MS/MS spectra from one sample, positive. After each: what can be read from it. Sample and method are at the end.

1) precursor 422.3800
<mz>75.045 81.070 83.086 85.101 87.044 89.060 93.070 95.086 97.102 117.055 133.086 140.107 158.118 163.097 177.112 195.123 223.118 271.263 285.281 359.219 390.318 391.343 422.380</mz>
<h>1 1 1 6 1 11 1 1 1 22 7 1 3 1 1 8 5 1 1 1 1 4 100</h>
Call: Small ions: 158.118 C8H16NO2+, 133.086 C6H13O3+, 117.055 C5H9O3+, 95.086 C7H11+, 89.060 C4H9O2+, 85.101 C6H13+, 83.086 C6H11+, 81.070 C6H9+. It comes off at 11.4 min.

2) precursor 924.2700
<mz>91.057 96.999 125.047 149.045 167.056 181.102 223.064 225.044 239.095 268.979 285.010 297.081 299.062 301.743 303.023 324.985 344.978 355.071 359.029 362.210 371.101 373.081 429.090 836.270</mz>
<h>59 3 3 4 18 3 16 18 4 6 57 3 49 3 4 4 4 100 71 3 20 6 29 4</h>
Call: Likely siloxane background ion. It comes off at 11.3 min.

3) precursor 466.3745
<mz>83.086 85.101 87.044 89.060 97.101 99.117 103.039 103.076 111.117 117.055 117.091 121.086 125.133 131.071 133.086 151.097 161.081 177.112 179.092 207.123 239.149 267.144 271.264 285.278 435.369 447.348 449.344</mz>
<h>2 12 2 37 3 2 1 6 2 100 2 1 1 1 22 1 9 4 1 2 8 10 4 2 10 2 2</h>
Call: [M+NH4]+ of C24H48O7; a weak lead is CCCCCCCCCCCCCOCCOCCOCCOCCOCC(=O)OC or something close to it. Class: Carboxylic acids and derivatives. It comes off at 11.3 min.
Assigned peaks: 85.101: C6H13+ | 103.076: C5H11O2+ | 117.055: C5H9O3+ | 161.081: C7H13O4+ | 239.149: C10H23O6+ | 267.144: C11H23O7+ (C13H29N lost)
Structure candidates for C24H48O7 [M+NH4]+, most likely first: CCCCCCCCCCCCCOCCOCCOCCOCCOCC(=O)OC (0.61) | something else (0.39)

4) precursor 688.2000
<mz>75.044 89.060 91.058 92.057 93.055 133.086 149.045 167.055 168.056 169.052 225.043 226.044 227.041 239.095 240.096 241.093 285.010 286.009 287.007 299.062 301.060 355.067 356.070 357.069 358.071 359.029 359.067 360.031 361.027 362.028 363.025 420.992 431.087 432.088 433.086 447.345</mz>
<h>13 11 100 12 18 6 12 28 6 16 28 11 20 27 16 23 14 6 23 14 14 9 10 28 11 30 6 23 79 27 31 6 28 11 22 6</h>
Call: Likely siloxane background ion. A better scan would help confirm this. It comes off at 11.5 min.

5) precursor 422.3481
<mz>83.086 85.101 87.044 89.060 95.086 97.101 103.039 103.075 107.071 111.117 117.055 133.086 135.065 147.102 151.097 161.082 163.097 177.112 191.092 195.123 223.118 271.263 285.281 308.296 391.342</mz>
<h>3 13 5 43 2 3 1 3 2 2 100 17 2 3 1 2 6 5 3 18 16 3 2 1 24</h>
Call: [M+NH4]+ of C22H44O6; a weak lead is methyl 2-[2-[2-(2-tridecoxyethoxy)ethoxy]ethoxy]acetate, CCCCCCCCCCCCCOCCOCCOCCOCC(=O)OC or something close to it. It comes off at 11.3 min.
Assigned peaks: 85.101: C6H13+ | 87.044: C4H7O2+ | 117.055: C5H9O3+ | 163.097: C7H15O4+ | 195.123: C8H19O5+ | 223.118: C9H19O6+ (C13H29N lost)
Structure candidates for C22H44O6 [M+NH4]+, most likely first: methyl 2-[2-[2-(2-tridecoxyethoxy)ethoxy]ethoxy]acetate, CCCCCCCCCCCCCOCCOCCOCCOCC(=O)OC (0.59) | something else (0.41)

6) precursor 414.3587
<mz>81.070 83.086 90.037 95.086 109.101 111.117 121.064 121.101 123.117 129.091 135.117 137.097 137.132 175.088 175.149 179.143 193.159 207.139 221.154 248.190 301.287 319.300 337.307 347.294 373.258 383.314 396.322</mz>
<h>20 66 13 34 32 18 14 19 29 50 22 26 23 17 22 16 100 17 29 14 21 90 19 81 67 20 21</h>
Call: Ion C24H48NO4+, likely [M+NH4]+ of C24H44O4; structure open. It comes off at 11.5 min.
Assigned peaks: 81.070: C6H9+ | 83.086: C6H11+ | 95.086: C7H11+ | 109.101: C8H13+ | 111.117: C8H15+ | 121.064: C8H9O+ | 121.101: C9H13+ | 123.117: C9H15+ | 129.091: C7H13O2+ | 135.117: C10H15+ | 137.097: C9H13O+ | 137.132: C10H17+ | 175.149: C13H19+ | 179.143: C12H19O+ | 193.159: C13H21O+ | 207.139: C13H19O2+ | 221.154: C14H21O2+ (C10H27NO2 lost) | 319.300: C22H39O+ (C2H9NO3 lost) | 347.294: C23H39O2+ (CH9NO2 lost)

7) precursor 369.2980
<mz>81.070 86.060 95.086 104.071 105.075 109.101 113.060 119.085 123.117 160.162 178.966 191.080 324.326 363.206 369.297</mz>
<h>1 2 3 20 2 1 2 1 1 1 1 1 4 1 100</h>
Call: Composition C20H42NaO4+; not identified further. Another ion of the same compound would help confirm this. It comes off at 11.4 min.

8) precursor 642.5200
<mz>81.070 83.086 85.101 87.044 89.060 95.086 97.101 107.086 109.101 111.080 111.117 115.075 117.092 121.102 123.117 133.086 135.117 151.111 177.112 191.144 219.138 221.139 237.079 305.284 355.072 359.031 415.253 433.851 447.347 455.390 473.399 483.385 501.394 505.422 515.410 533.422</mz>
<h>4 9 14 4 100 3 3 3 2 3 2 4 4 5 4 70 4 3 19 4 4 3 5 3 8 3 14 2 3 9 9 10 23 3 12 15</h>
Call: Small ions: 133.086 C6H13O3+, 89.060 C4H9O2+, 85.101 C6H13+, 83.086 C6H11+. It comes off at 11.5 min.

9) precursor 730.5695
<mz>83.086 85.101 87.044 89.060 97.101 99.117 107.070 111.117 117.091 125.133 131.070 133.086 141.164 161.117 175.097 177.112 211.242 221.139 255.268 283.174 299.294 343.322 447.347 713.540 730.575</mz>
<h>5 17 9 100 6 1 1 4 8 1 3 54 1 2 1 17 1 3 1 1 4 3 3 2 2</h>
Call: [M+NH4]+ of C37H76O12; a weak lead is CCCCCCCCCCCCCCCOCCOCCOCCOCCOCCOCCOCCOCCOCCOCCOCCO or something close to it. Class: Organooxygen compounds. It comes off at 11.5 min.
Assigned peaks: 83.086: C6H11+ | 85.101: C6H13+ | 87.044: C4H7O2+ | 89.060: C4H9O2+ | 97.101: C7H13+ | 117.091: C6H13O2+ | 133.086: C6H13O3+ | 177.112: C8H17O4+ | 299.294: C19H39O2+ | 730.575: C37H80NO12+ precursor
Structure candidates for C37H76O12 [M+NH4]+, most likely first: CCCCCCCCCCCCCCCOCCOCCOCCOCCOCCOCCOCCOCCOCCOCCOCCO (0.41) | something else (0.59)

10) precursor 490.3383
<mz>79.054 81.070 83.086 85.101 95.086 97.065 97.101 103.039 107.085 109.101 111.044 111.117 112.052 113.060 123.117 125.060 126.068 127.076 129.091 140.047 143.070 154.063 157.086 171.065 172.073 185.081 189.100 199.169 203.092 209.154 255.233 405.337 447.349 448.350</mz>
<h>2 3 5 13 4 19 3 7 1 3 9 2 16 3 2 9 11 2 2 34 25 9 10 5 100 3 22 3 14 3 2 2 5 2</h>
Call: Small ions: 157.086 C8H13O3+, 143.070 C7H11O3+, 125.060 C7H9O2+, 111.044 C6H7O2+, 103.039 C4H7O3+, 97.065 C6H9O+, 85.101 C6H13+, 83.086 C6H11+. It comes off at 11.4 min.

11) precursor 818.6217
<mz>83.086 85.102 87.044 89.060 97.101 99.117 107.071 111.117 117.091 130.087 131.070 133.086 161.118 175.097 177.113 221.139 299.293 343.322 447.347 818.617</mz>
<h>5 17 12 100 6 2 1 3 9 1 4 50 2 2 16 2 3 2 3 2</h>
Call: [M+NH4]+ of C41H84O14; a weak lead is CCCCCCCCCCCCCCCOCCOCCOCCOCCOCCOCCOCCOCCOCCOCCOCCOCCOCCO or something close to it. It comes off at 11.5 min.
Assigned peaks: 83.086: C6H11+ | 85.102: C6H13+ | 87.044: C4H7O2+ | 89.060: C4H9O2+ | 97.101: C7H13+ | 117.091: C6H13O2+ | 133.086: C6H13O3+ | 177.113: C8H17O4+ | 818.617: C41H88NO14+ precursor
Structure candidates for C41H84O14 [M+NH4]+, most likely first: CCCCCCCCCCCCCCCOCCOCCOCCOCCOCCOCCOCCOCCOCCOCCOCCOCCOCCO (0.50) | something else (0.50)

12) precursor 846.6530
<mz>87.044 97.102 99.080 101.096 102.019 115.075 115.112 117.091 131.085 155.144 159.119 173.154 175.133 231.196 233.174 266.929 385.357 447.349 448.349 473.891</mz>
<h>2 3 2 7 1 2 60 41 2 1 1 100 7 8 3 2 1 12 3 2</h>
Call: Ion C43H92NO14+, likely [M+NH4]+ of C43H88O14; structure open. Class: Organooxygen compounds. It comes off at 11.4 min.
Assigned peaks: 101.096: C6H13O+ | 115.112: C7H15O+ | 117.091: C6H13O2+ | 173.154: C10H21O2+ | 175.133: C9H19O3+ | 231.196: C13H27O3+ | 447.349: C31H45NO+•
Structure candidates for C43H88O14 [M+NH4]+, most likely first: CCCCOCC(C)OCC(C)OCC(C)OCC(C)OCC(C)OCC(C)OCC(C)OCC(C)OCC(C)OCC(C)OCC(C)OCC(C)OCC(C)O (in silico) (0.17) | CCCCOC(C)COC(C)COC(C)COC(C)COC(C)COC(C)COC(C)COC(C)COC(C)COC(C)COC(C)COC(C)COC(C)CO (0.09) | something else (0.74)

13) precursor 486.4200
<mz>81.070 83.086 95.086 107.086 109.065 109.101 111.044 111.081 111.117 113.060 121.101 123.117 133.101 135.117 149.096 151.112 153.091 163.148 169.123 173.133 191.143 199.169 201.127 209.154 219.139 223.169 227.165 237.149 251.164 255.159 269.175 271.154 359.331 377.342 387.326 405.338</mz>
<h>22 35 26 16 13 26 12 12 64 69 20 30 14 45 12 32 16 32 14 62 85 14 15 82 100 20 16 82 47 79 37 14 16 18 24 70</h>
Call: Small ions: 173.133 C13H17+, 169.123 C10H17O2+, 163.148 C12H19+, 151.112 C10H15O+, 149.096 C10H13O+, 135.117 C10H15+, 133.101 C10H13+, 123.117 C9H15+, 121.101 C9H13+, 113.060 C6H9O2+, 111.117 C8H15+, 111.081 C7H11O+, 111.044 C6H7O2+, 109.101 C8H13+, 109.065 C7H9O+, 107.086 C8H11+, 95.086 C7H11+, 83.086 C6H11+, 81.070 C6H9+. It comes off at 11.5 min.

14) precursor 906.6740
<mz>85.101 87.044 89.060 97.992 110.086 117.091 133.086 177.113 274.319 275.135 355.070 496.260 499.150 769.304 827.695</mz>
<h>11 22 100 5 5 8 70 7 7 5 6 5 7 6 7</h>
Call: Ion C45H96NO16+, likely [M+NH4]+ of C45H92O16; structure open. It comes off at 11.5 min.
Assigned peaks: 85.101: C6H13+ | 87.044: C4H7O2+ | 89.060: C4H9O2+ | 117.091: C6H13O2+ | 133.086: C6H13O3+ | 177.113: C8H17O4+
Structure candidates for C45H92O16 [M+NH4]+, most likely first: CCCCCCCCCCCCCCCOCCOCCOCCOCCOCCOCCOCCOCCOCCOCCOCCOCCOCCOCCOCCO (0.22) | something else (0.78)

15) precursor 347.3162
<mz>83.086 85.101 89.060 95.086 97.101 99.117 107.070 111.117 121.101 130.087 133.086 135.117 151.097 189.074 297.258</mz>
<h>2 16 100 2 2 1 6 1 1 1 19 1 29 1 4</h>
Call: [M+H]+ of C20H42O4; probably 2-[2-(2-tetradecoxyethoxy)ethoxy]ethanol, CCCCCCCCCCCCCCOCCOCCOCCO or a near isomer. Class: Organooxygen compounds. It comes off at 11.4 min.
Assigned peaks: 85.101: C6H13+ | 107.070: C4H11O3+ | 151.097: C6H15O4+ (C14H28 lost)
Structure candidates for C20H42O4 [M+H]+, most likely first: 2-[2-(2-tetradecoxyethoxy)ethoxy]ethanol, CCCCCCCCCCCCCCOCCOCCOCCO (0.72) | something else (0.28)

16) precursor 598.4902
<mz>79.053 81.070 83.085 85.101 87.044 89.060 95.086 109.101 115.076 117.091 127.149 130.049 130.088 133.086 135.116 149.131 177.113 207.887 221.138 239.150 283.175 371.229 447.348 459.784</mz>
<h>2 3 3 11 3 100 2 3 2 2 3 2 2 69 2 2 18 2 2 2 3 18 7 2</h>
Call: [M+NH4]+ of C31H64O9; a weak lead is CCCCCCCCCCCCCCCOCCOCCOCCOCCOCCOCCOCCOCCO or something close to it. Class: Organooxygen compounds. It comes off at 11.5 min.
Assigned peaks: 85.101: C6H13+ | 371.229: C16H35O9+
Structure candidates for C31H64O9 [M+NH4]+, most likely first: CCCCCCCCCCCCCCCOCCOCCOCCOCCOCCOCCOCCOCCO (0.66) | something else (0.34)

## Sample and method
Source given for the study: environmental samples
MS platform: Q Exactive
Material: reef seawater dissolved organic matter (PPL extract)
Extract: solid-phase extraction (PPL)
Setting: coral reef, Moorea
Title: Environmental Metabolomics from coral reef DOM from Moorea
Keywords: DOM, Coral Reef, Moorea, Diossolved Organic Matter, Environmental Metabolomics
